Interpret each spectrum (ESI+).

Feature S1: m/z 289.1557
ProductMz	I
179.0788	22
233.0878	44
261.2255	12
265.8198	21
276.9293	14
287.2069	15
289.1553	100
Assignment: Composition C12H27NaO4P+; not identified further. Another ion of the same compound would help confirm this. Retention 5.9 min.

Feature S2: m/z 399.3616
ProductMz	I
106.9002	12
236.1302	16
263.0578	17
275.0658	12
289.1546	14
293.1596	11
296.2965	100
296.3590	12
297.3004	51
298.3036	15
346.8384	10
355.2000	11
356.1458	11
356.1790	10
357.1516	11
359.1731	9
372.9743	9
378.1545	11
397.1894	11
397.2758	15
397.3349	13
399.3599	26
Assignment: C23H47N2O3+; most likely C23H46N2O3 as [M+H]+. No structure assigned. Some main peaks are unassigned, so the spectrum may be mixed. Retention 5.9 min.

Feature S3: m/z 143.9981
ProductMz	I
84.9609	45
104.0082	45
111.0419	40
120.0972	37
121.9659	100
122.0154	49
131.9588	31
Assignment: Reads as inorganic or metal-containing ion. Retention 5.9 min.

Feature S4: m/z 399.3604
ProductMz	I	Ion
231.8347	7
235.1473	8
251.1036	9
289.1544	13
290.1640	8
292.9147	8
294.3256	9
296.2950	100	C19H38NO+
297.3000	14
298.3210	10
335.2910	8
352.3199	7	C22H42NO2+
353.3435	7
355.1539	11
356.1590	7
356.7576	9
357.1470	19
374.2317	7
379.6608	9
386.8014	8
389.0263	9
399.3616	33	C23H47N2O3+ precursor
Assignment: C23H47N2O3+; most likely C23H46N2O3 as [M+H]+. No structure assigned. Likely class: Carboxylic acids and derivatives. Retention 5.9 min.
Chance of each structure for C23H46N2O3 [M+H]+: pendecamaine, CCCCCCCCCCCCCCCC(=O)NCCC[N+](C)(C)CC(=O)[O-] 0.50; not listed 0.50

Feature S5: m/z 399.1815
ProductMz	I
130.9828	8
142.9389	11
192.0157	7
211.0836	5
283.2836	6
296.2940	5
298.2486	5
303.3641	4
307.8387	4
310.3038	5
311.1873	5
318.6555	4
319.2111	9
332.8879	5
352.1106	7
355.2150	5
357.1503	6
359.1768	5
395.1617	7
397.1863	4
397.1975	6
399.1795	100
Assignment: Best ion formula, uncertain: C21H28NaO6+. Retention 6.0 min.

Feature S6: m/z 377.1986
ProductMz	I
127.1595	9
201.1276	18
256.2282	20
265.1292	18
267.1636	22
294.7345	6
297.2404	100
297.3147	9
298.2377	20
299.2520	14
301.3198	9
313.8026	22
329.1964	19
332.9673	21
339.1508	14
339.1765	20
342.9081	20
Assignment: Best ion formula, uncertain: C16H34NaO6S+. This scan alone may not settle the call. Retention 6.1 min.

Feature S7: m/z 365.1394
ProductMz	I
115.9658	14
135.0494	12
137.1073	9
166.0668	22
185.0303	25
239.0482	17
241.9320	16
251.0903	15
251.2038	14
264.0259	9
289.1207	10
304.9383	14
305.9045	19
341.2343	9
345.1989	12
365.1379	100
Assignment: Best ion formula, uncertain: C20H22NaO5+. Another ion of the same compound would help confirm this. Retention 6.1 min.

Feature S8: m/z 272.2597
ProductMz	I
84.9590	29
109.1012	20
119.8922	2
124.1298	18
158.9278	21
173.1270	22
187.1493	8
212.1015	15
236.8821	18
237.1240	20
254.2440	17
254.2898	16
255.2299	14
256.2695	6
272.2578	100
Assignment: Composition C16H34NO2+; not identified further. This scan alone may not settle the call. Some main peaks are unassigned, so the spectrum may be mixed. Retention 6.1 min.

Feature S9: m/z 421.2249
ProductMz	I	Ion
158.9154	7
226.9484	10
252.9090	7
257.2193	12
261.1609	8
309.7641	8
311.1588	7
323.2478	7
331.2131	3
335.3378	6
341.1940	6
341.2647	100	C18H38NaO4+
342.2679	22
360.3043	9
365.1527	5
401.2812	6
405.6797	5
408.1912	5
417.9896	7
419.1818	6
419.2469	7
421.2251	38	C18H38NaO7S+ precursor
Assignment: Best ion formula, uncertain: C18H38NaO7S+. This scan alone may not settle the call. Retention 6.1 min.
Chance of each structure for C18H38O7S [M+Na]+: 2-[2-(2-dodecoxyethoxy)ethoxy]ethyl hydrogen sulfate, CCCCCCCCCCCCOCCOCCOCCOS(=O)(=O)O 0.33; not listed 0.67

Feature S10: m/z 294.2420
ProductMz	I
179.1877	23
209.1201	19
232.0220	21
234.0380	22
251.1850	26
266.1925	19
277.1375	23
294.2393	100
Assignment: Best ion formula, uncertain: C16H33NNaO2+. Another ion of the same compound would help confirm this. Retention 6.1 min.

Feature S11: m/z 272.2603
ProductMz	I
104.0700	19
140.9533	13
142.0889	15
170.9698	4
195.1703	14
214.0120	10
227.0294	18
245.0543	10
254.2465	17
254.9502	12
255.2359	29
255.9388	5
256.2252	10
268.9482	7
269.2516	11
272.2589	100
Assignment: Composition C16H34NO2+; not identified further. Retention 6.2 min.

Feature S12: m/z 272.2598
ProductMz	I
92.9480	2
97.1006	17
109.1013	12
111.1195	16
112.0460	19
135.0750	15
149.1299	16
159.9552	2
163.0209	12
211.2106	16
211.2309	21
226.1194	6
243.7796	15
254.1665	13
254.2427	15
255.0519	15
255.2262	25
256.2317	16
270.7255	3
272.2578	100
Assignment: Composition C16H34NO2+; not identified further. Some main peaks are unassigned, so the spectrum may be mixed. Retention 6.2 min.

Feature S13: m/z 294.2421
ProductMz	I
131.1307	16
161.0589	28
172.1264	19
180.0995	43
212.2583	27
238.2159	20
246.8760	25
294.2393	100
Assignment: Composition C16H33NNaO2+; not identified further. Another ion of the same compound would help confirm this. Retention 6.2 min.

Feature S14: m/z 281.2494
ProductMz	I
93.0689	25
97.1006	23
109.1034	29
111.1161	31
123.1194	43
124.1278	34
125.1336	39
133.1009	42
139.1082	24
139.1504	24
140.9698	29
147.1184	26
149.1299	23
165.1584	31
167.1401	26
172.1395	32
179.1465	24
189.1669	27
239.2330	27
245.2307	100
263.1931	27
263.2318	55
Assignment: Composition C18H33O2+; not identified further. Some main peaks are unassigned, so the spectrum may be mixed. Retention 6.2 min.

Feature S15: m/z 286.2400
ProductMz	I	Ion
75.1013	9
76.0392	100	C2H6NO2+
80.8754	6
82.0746	8
85.0984	8
95.0808	7
97.1025	8
106.1016	10
109.0993	11
113.1361	8
114.0909	5	C6H12NO+
127.1483	9	C9H19+
137.1328	9	C10H17+
151.1452	8
176.1022	8
196.1160	8
211.2052	47	C14H27O+
212.2052	23
283.3535	7
283.9297	7
284.3313	44
286.2397	40	C16H32NO3+ precursor
Assignment: [M+H]+ of C16H31NO3; a weak lead is Gly-C14:0, CCCCCCCCCCCCCC(=O)NCC(=O)O or something close to it. Likely class: Carboxylic acids and derivatives. Retention 6.2 min.
Chance of each structure for C16H31NO3 [M+H]+: Gly-C14:0, CCCCCCCCCCCCCC(=O)NCC(=O)O 0.62; not listed 0.38

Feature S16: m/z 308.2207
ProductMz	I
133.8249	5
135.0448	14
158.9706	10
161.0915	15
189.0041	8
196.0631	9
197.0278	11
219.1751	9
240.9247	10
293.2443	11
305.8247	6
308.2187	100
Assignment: Composition C16H31NNaO3+; not identified further. Another ion of the same compound would help confirm this. Retention 6.2 min.

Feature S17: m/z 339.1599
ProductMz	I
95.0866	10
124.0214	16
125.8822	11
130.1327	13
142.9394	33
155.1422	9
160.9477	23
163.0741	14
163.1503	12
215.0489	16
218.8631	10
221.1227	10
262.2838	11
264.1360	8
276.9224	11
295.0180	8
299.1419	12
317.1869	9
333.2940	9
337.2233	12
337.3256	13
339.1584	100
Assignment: Low-mass fragments fit 130.1327 C6H16N3+, 95.0866 C7H11+. Formula: undetermined. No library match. Retention 6.2 min.

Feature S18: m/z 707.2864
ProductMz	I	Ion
163.0792	5
189.0971	5
197.0362	5
217.0749	5
235.0949	5
244.1024	5
333.1415	6
341.2584	8
350.3061	6
361.2426	5
365.1353	100	C20H22NaO5+
366.1415	20
367.1453	8
408.1912	6
421.2271	12
461.1810	6
507.0016	6
629.1086	7
659.9780	5
697.4254	5
702.7404	6
703.4260	7
Assignment: [2M+Na]+ of C20H22O5; a weak lead is Di(propylene glycol) dibenzoate, CC(COCC(C)OC(=O)c1ccccc1)OC(=O)c1ccccc1 or something close to it. Another ion of the same compound would help confirm this. Retention 6.2 min.

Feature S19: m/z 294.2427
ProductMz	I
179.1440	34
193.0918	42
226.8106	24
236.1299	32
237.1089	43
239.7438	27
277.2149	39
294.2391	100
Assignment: Composition C16H33NNaO2+; not identified further. Another ion of the same compound would help confirm this. Some main peaks are unassigned, so the spectrum may be mixed. Retention 6.2 min.

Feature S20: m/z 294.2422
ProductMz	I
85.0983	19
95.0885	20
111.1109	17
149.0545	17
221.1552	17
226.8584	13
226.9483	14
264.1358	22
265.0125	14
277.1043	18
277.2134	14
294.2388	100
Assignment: Best ion formula, uncertain: C16H33NNaO2+. Another ion of the same compound would help confirm this. Some main peaks are unassigned, so the spectrum may be mixed. Retention 6.2 min.

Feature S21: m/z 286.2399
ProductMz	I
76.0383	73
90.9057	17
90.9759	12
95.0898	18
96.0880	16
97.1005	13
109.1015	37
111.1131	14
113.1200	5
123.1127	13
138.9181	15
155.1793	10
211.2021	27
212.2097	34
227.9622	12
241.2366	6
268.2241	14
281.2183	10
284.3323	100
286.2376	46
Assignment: Composition C16H32NO3+; not identified further. Some main peaks are unassigned, so the spectrum may be mixed. Retention 6.3 min.

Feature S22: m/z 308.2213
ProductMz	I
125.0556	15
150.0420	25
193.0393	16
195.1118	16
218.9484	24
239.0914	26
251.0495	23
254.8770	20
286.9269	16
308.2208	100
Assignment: Composition C16H31NNaO3+; not identified further. Another ion of the same compound would help confirm this. Some main peaks are unassigned, so the spectrum may be mixed. Retention 6.3 min.

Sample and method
Species: Homo sapiens
Instrument: maXis
Study design: Skin molecules were sampled by swabbing the hands of volunteers and their mobile phones to test whether traces of a person can be detected on objects. Runs cover several hand samples per volunteer plus one phone sample.
Run details: method: C18 reverse phase, ESI positive, maXis; clinical group: healthy; material: hand skin swab; extract: ethanol-water (1:1)
Title: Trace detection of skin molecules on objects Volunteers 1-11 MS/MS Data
